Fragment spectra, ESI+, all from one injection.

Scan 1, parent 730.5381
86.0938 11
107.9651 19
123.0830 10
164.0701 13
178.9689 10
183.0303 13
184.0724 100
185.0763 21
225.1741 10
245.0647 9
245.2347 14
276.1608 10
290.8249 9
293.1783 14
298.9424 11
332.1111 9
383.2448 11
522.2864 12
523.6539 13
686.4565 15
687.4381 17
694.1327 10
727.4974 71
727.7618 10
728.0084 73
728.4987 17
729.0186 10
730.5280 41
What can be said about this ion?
Ion formula C40H77NO8P+; adduct and structure open. Much of the strong signal is not assigned to this ion. Elutes at 13.2 min.

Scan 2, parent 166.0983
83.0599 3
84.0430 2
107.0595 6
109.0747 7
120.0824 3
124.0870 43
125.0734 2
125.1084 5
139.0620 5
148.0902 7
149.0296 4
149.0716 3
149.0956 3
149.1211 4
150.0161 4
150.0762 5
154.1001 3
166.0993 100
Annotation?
Likely formula C8H11N3O ([M+H]+, ion C8H12N3O+). This scan alone may not settle the call. Estimated probability 0.80. Elutes at 13.2 min.
Candidates for C8H11N3O [M+H]+, with the chance of each: 0.07 N-(2,5-dimethylpyrimidin-4-yl)acetamide, CC(=O)Nc1nc(C)ncc1C (in silico); 0.03 CC(=O)Nc1cnc(C)nc1C (in silico); 0.03 CC(=O)Nc1nc(C)cnc1C (in silico); 0.87 not listed
Peak assignments: 83.0599 C4H7N2+; 124.0870 C6H10N3+; 149.0716 C8H9N2O+; 166.0993 C8H12N3O+ (precursor)

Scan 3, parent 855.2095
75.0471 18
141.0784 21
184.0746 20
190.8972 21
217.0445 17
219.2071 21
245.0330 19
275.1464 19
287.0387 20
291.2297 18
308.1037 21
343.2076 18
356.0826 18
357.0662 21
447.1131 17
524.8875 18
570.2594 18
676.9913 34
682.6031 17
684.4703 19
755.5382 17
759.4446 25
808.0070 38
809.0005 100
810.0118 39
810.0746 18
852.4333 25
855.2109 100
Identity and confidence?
Tentative composition C42H40NaO18+. This scan alone may not settle the call. Much of the strong signal is not assigned to this ion. Elutes at 13.2 min.

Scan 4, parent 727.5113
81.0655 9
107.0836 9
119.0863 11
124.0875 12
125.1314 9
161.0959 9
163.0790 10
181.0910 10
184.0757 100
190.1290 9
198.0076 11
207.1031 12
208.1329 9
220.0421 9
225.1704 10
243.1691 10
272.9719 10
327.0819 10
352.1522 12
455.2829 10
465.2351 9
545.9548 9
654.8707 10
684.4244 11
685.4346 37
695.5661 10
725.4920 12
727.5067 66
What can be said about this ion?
Low-mass fragments fit 119.0863 C9H11+. Elutes at 13.2 min.

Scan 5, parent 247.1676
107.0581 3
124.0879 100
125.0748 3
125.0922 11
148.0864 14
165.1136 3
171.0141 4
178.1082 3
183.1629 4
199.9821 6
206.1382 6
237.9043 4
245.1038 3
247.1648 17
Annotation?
Tentative composition C12H19N6+. This scan alone may not settle the call. Estimated probability 0.89. Elutes at 13.2 min.
Peak assignments: 124.0879 C6H10N3+; 247.1648 C12H19N6+ (precursor)

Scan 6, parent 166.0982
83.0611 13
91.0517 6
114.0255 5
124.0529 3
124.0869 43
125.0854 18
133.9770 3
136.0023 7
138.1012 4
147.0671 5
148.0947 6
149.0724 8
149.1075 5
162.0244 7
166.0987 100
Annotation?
Likely formula C8H11N3O ([M+H]+, ion C8H12N3O+). This scan alone may not settle the call. Estimated probability 0.79. Elutes at 13.2 min.
Candidates for C8H11N3O [M+H]+, with the chance of each: 0.07 N-(2,5-dimethylpyrimidin-4-yl)acetamide, CC(=O)Nc1nc(C)ncc1C (in silico); 0.03 CC(=O)Nc1cnc(C)nc1C (in silico); 0.03 CC(=O)Nc1nc(C)cnc1C (in silico); 0.87 not listed
Peak assignments: 83.0611 C4H7N2+; 124.0869 C6H10N3+; 149.0724 C8H9N2O+; 166.0987 C8H12N3O+ (precursor)

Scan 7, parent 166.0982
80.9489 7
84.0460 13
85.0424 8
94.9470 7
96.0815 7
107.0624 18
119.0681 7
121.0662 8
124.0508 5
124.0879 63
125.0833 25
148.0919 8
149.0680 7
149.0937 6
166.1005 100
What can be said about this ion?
Candidate ion formulas, none certain: C8H12N3O+ (38% of fragment height). The first would be C8H11N3O as [M+H]+. Under C8H12N3O+: fragments: 124.0879 C6H10N3+, 124.0508 C5H6N3O+, 96.0815 C6H10N+. Neutral losses: C2H2O to 124.0879. Elutes at 13.2 min.

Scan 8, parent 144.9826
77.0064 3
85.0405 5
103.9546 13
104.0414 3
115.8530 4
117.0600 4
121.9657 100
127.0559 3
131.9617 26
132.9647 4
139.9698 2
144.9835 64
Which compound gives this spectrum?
Reads as inorganic or metal-containing ion. Estimated probability 0.80. Elutes at 13.2 min.

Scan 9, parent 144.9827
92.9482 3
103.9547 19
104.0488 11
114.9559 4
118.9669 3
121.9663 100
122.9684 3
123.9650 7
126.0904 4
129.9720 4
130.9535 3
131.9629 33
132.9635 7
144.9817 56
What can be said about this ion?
Reads as inorganic or metal-containing ion. Estimated probability 0.80. Elutes at 13.3 min.

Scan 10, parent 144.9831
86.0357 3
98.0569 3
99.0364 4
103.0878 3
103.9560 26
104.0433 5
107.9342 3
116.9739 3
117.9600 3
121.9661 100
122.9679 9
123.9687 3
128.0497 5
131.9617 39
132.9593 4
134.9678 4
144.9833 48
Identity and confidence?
Reads as inorganic or metal-containing ion. Estimated probability 0.80. Elutes at 13.3 min.

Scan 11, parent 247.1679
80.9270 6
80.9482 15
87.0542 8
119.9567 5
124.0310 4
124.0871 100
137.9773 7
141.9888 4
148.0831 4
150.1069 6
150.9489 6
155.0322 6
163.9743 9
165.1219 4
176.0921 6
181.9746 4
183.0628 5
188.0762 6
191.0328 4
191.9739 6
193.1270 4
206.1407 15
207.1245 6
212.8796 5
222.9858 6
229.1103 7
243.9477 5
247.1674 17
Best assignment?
Ion formula C12H19N6+; adduct and structure open. This scan alone may not settle the call. Estimated probability 0.96. Elutes at 13.3 min.
Peak assignments: 124.0871 C6H10N3+; 206.1407 C10H16N5+; 247.1674 C12H19N6+ (precursor)

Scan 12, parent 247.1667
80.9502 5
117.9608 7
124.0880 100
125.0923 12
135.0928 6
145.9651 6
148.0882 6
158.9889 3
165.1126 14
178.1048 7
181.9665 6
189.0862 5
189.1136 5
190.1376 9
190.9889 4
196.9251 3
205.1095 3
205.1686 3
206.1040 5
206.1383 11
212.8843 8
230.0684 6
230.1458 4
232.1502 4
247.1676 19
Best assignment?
Ion formula C12H19N6+; adduct and structure open. This scan alone may not settle the call. Estimated probability 0.97. Elutes at 13.3 min.
Peak assignments: 124.0880 C6H10N3+; 135.0928 C8H11N2+; 148.0882 C8H10N3+; 189.1136 C10H13N4+; 247.1676 C12H19N6+ (precursor)

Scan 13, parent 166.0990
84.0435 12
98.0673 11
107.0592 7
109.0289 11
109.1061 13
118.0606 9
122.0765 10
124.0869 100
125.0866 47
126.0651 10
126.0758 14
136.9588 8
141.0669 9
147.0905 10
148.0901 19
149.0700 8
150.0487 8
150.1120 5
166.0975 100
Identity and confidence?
Neutral losses: H2O to 148.0901. Low-mass fragments fit 124.0869 C6H10N3+, 109.0289 C6H5O2+. Elutes at 13.3 min.

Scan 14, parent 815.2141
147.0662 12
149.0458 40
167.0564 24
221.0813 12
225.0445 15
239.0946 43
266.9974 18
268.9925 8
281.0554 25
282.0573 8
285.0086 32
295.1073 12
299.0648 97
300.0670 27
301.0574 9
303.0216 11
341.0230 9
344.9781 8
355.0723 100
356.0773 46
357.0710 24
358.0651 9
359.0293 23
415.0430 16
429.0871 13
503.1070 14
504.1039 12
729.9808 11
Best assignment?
Reads as siloxane background ion. Estimated probability 0.95. Elutes at 13.3 min.

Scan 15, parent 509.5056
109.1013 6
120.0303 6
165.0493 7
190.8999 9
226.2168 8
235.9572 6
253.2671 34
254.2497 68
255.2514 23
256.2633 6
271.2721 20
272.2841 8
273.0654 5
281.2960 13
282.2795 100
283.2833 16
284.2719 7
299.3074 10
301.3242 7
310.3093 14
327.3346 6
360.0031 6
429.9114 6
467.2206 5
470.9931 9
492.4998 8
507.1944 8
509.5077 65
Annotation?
Tentative composition C32H65N2O2+. This scan alone may not settle the call. Estimated probability 0.73. Elutes at 13.3 min.
Peak assignments: 109.1013 C8H13+; 226.2168 C14H28NO+; 254.2497 C16H32NO+; 256.2633 C16H34NO+; 281.2960 C18H37N2+; 282.2795 C18H36NO+; 299.3074 C18H39N2O+; 509.5077 C32H65N2O2+ (precursor)

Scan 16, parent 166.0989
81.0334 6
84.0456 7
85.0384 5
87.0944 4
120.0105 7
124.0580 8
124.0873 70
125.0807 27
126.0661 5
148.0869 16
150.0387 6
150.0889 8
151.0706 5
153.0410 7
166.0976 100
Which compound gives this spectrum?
Low-mass fragments fit 148.0869 C8H10N3+, 126.0661 C5H8N3O+, 124.0873 C6H10N3+, 84.0456 C4H6NO+. Elutes at 13.3 min.

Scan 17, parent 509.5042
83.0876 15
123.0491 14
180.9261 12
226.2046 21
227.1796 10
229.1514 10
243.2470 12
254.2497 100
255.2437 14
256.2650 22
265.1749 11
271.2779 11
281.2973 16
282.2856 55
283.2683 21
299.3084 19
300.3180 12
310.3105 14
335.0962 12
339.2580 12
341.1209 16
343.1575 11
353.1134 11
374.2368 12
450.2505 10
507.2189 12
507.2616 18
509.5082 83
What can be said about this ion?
Tentative composition C32H65N2O2+. This scan alone may not settle the call. Elutes at 13.4 min.

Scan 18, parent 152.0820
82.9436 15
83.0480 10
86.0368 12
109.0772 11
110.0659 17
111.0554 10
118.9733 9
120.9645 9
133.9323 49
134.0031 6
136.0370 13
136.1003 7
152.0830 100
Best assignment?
Neutral losses: HNCO to 109.0772. Low-mass fragments fit 111.0554 C5H7N2O+, 109.0772 C6H9N2+. Elutes at 13.4 min.

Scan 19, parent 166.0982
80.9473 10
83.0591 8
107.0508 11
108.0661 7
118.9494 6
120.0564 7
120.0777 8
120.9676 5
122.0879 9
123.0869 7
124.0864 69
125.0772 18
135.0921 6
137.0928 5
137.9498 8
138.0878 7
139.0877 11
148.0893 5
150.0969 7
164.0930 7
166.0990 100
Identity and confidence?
Ion formula C8H12N3O+; adduct and structure open. This scan alone may not settle the call. Elutes at 13.4 min.

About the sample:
Instrument: maXis 4G
Run type: blank
Project: Nobel twin study blood plasma
